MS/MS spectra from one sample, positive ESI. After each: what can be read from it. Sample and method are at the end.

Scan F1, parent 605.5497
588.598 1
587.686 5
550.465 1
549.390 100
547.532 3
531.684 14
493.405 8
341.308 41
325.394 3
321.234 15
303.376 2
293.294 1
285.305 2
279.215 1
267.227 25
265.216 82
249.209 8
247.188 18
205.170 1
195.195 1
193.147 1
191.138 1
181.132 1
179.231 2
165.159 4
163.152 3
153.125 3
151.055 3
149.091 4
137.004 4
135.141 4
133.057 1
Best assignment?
Best ion formula, uncertain: C39H73O4+. Much of the strong signal is not assigned to this ion. Observed at 3156 s.

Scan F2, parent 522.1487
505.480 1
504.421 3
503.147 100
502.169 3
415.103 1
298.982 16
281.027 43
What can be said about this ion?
Likely siloxane background ion. This scan alone may not settle the call. Estimated probability 0.93. Observed at 3210 s.

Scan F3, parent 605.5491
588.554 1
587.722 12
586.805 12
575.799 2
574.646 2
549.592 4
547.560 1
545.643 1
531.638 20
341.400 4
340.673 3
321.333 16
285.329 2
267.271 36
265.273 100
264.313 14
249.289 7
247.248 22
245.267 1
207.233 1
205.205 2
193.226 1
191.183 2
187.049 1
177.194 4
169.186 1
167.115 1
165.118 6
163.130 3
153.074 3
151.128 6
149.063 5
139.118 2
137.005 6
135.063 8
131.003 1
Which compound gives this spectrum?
Best ion formula, uncertain: C39H73O4+. Much of the strong signal is not assigned to this ion. Observed at 3213 s.

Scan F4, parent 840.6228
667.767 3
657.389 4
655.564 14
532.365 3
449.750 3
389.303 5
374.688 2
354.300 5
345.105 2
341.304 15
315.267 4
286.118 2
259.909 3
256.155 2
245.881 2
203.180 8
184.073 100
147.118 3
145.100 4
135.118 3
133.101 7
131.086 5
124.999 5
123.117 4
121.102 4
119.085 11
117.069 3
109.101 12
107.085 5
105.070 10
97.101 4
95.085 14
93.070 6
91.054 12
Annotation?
Small ions: 133.101 C10H13+, 119.085 C9H11+, 109.101 C8H13+, 107.085 C8H11+, 105.070 C8H9+, 95.085 C7H11+, 93.070 C7H9+, 91.054 C7H7+. Observed at 3213 s.

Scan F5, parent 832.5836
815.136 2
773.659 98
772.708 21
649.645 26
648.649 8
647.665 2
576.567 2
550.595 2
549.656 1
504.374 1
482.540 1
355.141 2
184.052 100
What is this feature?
Ion C48H83NO8P+, likely [M+H]+ of C48H82NO8P; structure open. Much of the strong signal is not assigned to this ion. Observed at 3275 s.

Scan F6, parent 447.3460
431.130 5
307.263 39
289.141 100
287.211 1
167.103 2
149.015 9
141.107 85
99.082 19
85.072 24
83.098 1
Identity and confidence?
Ion C28H47O4+, likely [M+H]+ of C28H46O4; structure open. Much of the strong signal is not assigned to this ion. Observed at 3277 s.

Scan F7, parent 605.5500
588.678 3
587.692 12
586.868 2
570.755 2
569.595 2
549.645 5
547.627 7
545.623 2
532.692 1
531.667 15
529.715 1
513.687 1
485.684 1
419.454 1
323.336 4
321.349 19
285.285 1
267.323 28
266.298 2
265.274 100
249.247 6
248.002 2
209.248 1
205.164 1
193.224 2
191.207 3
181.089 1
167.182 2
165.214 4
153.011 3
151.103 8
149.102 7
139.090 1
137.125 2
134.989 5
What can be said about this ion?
Ion formula C39H73O4+; adduct and structure open. This scan alone may not settle the call. Much of the strong signal is not assigned to this ion. Observed at 3279 s.

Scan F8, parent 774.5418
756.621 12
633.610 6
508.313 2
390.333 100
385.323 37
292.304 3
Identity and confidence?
Ion formula C45H77NO7P+; adduct and structure open. This scan alone may not settle the call. Observed at 3287 s.

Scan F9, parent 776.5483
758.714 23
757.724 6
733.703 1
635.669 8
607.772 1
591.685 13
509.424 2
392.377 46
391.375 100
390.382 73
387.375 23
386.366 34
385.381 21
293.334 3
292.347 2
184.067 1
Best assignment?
Best ion formula, uncertain: C45H77NO7P+. The selected precursor is its M+2 isotope peak. Observed at 3295 s.

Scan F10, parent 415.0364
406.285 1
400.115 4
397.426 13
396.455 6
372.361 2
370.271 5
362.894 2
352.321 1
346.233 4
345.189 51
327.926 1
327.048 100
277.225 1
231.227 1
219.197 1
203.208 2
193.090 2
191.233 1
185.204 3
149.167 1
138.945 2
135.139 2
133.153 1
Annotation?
Likely inorganic or metal-containing ion. This scan alone may not settle the call. Estimated probability 0.78. Observed at 3300 s.

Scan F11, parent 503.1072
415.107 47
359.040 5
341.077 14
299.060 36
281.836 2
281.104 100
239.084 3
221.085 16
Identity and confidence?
Likely siloxane background ion. This scan alone may not settle the call. Estimated probability 0.93. Observed at 3301 s.

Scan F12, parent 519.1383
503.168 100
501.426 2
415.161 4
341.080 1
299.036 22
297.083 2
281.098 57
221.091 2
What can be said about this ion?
Likely siloxane background ion. This scan alone may not settle the call. Estimated probability 0.93. Observed at 3306 s.

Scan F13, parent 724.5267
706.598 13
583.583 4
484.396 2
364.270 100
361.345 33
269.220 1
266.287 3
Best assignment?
Ion formula C41H75NO7P+; adduct and structure open. This scan alone may not settle the call. Observed at 3307 s.

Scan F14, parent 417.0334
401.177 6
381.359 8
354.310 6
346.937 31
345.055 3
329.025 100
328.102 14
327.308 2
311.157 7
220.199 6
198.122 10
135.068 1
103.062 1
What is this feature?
Likely inorganic or metal-containing ion. This scan alone may not settle the call. Estimated probability 0.78. Observed at 3307 s.

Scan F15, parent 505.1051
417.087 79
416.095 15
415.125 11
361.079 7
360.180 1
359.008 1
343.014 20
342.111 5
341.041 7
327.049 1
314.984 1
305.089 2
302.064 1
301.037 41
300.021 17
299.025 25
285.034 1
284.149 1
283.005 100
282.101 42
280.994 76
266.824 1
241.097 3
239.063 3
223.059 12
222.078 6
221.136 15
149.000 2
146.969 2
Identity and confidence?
Likely siloxane background ion. This scan alone may not settle the call. Estimated probability 0.93. Observed at 3307 s.

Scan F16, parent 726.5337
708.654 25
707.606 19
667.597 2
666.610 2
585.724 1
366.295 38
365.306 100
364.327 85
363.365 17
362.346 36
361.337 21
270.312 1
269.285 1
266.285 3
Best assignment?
Best ion formula, uncertain: C41H75NO7P+. The selected precursor is its M+2 isotope peak. Observed at 3315 s.

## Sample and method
Sample origin: Homo sapiens
Mass spectrometer: LTQ Orbitrap Velos
Method: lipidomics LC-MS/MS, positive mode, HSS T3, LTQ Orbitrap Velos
Time: 12 h
Material: primary lung fibroblasts
Treatment: icMERS-CoV infection
Title: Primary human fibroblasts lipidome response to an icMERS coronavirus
